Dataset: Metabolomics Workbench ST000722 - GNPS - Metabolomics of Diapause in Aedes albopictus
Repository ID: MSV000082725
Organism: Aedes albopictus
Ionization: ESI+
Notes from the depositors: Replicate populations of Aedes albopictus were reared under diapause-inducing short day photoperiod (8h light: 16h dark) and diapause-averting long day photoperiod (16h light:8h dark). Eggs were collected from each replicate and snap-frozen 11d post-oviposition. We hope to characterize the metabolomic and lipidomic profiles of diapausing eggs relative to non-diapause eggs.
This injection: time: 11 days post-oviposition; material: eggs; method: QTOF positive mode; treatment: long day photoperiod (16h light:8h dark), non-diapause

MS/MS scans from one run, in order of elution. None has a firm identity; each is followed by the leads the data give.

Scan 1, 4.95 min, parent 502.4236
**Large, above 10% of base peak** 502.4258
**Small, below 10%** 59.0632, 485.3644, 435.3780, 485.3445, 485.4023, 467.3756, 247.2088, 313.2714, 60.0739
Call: Ion formula C30H57NNaO3+; adduct and structure open. Another ion of the same compound would help confirm this.

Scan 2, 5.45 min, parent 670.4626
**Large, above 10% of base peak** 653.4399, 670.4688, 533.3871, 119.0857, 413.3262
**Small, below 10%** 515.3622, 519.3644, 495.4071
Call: Best ion formula, uncertain: C40H64NO7+. (p = 0.87).
Peak assignments: 119.0857 C9H11+; 413.3262 C24H45O5+; 519.3644 C31H51O6+; 653.4399 C40H61O7+; 670.4688 precursor

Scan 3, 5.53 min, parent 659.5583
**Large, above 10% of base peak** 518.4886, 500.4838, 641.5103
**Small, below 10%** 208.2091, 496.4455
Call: Formula candidates: C37H75N2O7+ (61% of fragment height). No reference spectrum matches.

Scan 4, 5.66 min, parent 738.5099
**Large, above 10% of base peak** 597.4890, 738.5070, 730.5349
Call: Best ion formula, uncertain: C41H73NO8P+. Likely class: Glycerophospholipids. (p = 0.82).
Peak assignments: 597.4890 C39H65O4+; 738.5070 precursor

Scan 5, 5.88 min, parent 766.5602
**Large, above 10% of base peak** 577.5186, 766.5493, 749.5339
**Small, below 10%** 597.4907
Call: Best ion formula, uncertain: C40H81NO10P+.
Peak assignments: 577.5186 C37H69O4+; 597.4907 C39H65O4+; 749.5339 C40H78O10P+; 766.5493 precursor

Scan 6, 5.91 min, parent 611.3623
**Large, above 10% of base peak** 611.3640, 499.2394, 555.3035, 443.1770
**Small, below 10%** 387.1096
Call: Best ion formula, uncertain: C40H52O3P+. Likely class: Benzene and substituted derivatives. (p = 0.66).
Peak assignments: 443.1770 C28H28O3P+; 499.2394 C32H36O3P+; 555.3035 C36H44O3P+; 611.3640 precursor
Structure candidates for C40H51O3P [M+H]+, most likely first: CC(C)(C)c1ccc(OP(Oc2ccc(-c3ccccc3)cc2)Oc2ccc(C(C)(C)C)cc2C(C)(C)C)c(C(C)(C)C)c1 (in silico), p=0.10; other, p=0.90

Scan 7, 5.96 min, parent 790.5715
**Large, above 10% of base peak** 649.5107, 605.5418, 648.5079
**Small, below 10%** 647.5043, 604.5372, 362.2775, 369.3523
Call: Best ion formula, uncertain: C46H81NO7P+. Likely class: Glycerophospholipids. (p = 0.82).
Peak assignments: 369.3523 C27H45+; 604.5372 C35H75NO4P+

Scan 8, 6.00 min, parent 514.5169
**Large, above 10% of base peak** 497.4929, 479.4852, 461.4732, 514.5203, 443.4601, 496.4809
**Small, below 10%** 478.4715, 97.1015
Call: Formula candidates: C32H68NO3+ (95% of fragment height). Under C32H68NO3+: fragment formulas: 497.4929 C32H65O3+, 479.4852 C32H63O2+, 461.4732 C32H61O+, 443.4601 C32H59+, 97.1015 C7H13+. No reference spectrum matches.

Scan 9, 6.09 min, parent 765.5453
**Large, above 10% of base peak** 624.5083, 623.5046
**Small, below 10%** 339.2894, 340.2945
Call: A weak lead: PS 34:0, C40H78NO10P, [M+H]+. What was isolated is the M+1 isotope of that ion. (p = 0.54)

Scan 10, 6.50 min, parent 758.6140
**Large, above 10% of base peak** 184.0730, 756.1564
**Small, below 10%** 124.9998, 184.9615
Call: Ion C42H85N3O6P+, likely [M+NH4]+ of C42H81N2O6P; structure open. (p = 0.81).
Peak assignments: 124.9998 C2H6O4P+; 184.0730 C5H15NO4P+

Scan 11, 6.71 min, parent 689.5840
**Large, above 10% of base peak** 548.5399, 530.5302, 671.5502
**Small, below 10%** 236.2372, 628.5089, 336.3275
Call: Formula candidates: C42H77N2O5+ (97% of fragment height). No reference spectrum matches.

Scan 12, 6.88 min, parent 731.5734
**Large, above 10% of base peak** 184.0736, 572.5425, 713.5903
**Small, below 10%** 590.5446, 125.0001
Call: Formula candidates: C40H80N2O7P+ (74% of fragment height). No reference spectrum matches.

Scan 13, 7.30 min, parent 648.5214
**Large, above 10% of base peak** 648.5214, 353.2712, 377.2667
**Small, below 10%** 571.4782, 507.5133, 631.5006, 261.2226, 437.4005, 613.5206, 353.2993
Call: Best ion formula, uncertain: C39H70NO6+. (p = 0.52).
Peak assignments: 261.2226 C18H29O+; 353.2712 C24H35NO+•; 377.2667 C23H37O4+; 437.4005 C28H53O3+; 507.5133 C34H67O2+; 648.5214 precursor

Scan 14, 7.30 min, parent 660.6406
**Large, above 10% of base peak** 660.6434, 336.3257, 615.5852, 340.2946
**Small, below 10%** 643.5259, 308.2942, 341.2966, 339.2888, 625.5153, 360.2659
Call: Formula candidates: C42H82N3O2+ (82% of fragment height). The first would be C42H81N3O2 as [M+H]+. Under C42H82N3O2+: peaks explained: 615.5852 C40H75N2O2+, 341.2966 C23H37N2+, 340.2946 C19H38N3O2+, 336.3257 C22H42NO+, 308.2942 C20H38NO+. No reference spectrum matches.

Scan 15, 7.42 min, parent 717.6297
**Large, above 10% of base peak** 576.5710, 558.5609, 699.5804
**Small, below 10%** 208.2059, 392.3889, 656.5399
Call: Formula candidates: C48H81N2O2+ (72% of fragment height). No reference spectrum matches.

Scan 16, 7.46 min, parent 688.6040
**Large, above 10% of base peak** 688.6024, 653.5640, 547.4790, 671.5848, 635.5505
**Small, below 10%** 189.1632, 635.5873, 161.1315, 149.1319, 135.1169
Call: Losses from the precursor: H2O + NH3 to 653.5640. Fragments with one fitting formula: 149.1319 C11H17+, 135.1169 C10H15+. Formula: undetermined. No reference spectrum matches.

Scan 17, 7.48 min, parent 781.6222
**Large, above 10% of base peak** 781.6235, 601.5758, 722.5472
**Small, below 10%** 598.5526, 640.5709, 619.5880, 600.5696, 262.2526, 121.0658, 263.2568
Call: Best ion formula, uncertain: C43H87N2NaO6P+. This scan alone may not settle the call. (p = 0.78).
Peak assignments: 121.0658 C8H9O+; 262.2526 C18H32N+; 640.5709 C37H80NNaO3P+; 722.5472 C40H78NNaO6P+; 781.6235 precursor

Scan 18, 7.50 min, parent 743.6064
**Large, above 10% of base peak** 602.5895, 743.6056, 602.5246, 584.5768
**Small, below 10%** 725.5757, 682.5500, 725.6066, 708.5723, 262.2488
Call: A weak lead: PE-Cer 40:2;O2, C42H83N2O6P, [M+H]+. (p = 0.59).
Peak assignments: 584.5768 C40H74NO+; 602.5246 C35H73NO4P+; 602.5895 C40H76NO2+; 682.5500 C40H77NO5P+; 708.5723 C42H79NO5P+; 743.6056 precursor

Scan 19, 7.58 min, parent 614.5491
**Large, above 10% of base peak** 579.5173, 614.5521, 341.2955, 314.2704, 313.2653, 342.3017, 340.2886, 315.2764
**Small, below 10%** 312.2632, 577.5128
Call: Ion formula C38H73NNaO3+; adduct and structure open. Another ion of the same compound would help confirm this.

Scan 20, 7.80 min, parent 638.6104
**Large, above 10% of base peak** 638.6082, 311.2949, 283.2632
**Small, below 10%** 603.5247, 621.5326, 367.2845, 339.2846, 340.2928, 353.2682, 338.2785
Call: Best ion formula, uncertain: C40H80NO4+. (p = 0.87).
Peak assignments: 283.2632 C18H35O2+; 311.2949 C20H39O2+; 638.6082 precursor

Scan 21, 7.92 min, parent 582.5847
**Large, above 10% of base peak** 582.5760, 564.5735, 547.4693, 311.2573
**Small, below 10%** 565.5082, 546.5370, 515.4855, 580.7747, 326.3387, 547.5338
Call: A weak lead: Cer 37:0;O2, C37H75NO3, [M+H]+. (p = 0.59).
Peak assignments: 311.2573 C19H35O3+; 564.5735 C37H74NO2+; 582.5760 precursor

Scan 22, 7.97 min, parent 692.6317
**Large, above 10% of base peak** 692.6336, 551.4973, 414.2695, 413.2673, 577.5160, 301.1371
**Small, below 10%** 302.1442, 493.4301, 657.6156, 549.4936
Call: Formula: undetermined. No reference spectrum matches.

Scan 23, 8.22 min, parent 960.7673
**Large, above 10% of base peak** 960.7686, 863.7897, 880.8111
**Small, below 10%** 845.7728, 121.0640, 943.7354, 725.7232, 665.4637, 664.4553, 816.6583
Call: Losses from the precursor: NH3 to 943.7354, SO3 to 880.8111. Formula: undetermined. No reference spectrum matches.

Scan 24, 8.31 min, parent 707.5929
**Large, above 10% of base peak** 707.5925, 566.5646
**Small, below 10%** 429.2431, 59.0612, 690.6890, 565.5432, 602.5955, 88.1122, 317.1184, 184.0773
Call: Best ion formula, uncertain: C42H79N2O6+. Another ion of the same compound would help confirm this. (p = 0.52).
Peak assignments: 59.0612 C2H7N2+; 88.1122 C5H14N+; 565.5432 C39H69N2+; 566.5646 C40H72N+; 707.5925 precursor

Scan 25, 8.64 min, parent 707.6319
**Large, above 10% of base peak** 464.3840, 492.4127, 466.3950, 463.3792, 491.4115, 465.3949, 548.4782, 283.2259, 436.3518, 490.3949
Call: Best ion formula, uncertain: C43H83N2O5+. Another ion of the same compound would help confirm this. (p = 0.82).
Peak assignments: 283.2259 C17H31O3+; 436.3518 C27H48O4+•; 463.3792 C29H51O4+; 464.3840 C29H52O4+•; 465.3949 C29H53O4+; 491.4115 C31H55O4+; 548.4782 C35H64O4+•

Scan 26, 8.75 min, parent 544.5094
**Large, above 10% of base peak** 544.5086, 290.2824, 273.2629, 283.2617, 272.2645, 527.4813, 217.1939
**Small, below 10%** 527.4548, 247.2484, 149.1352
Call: Best ion formula, uncertain: C36H66NO2+.

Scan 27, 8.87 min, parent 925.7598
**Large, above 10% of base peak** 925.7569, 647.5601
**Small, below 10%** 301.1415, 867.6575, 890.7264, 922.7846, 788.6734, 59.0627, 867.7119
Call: Best ion formula, uncertain: C57H101N2O7+. Another ion of the same compound would help confirm this. (p = 0.69).
Peak assignments: 301.1415 C18H21O4+; 788.6734 C49H90NO6+; 890.7264 C57H96NO6+; 925.7569 precursor

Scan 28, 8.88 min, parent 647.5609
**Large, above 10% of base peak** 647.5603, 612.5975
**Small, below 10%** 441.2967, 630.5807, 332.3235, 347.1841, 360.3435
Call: Ion formula C39H76NaO5+; adduct and structure open. Another ion of the same compound would help confirm this.

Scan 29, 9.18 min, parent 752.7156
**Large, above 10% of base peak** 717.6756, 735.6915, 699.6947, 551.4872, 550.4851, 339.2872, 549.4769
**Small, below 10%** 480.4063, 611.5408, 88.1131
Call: Best ion formula, uncertain: C47H94NO5+.
Peak assignments: 339.2872 C21H39O3+; 717.6756 C47H89O4+

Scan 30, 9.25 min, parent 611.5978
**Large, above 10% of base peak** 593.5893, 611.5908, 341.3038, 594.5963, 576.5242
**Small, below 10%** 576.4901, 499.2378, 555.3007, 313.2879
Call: Formula candidates: C39H79O4+ (55% of fragment height). The first would be C39H78O4 as [M+H]+. Under C39H79O4+: fragments: 593.5893 C39H77O3+, 341.3038 C21H41O3+, 313.2879 C23H37+. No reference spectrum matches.
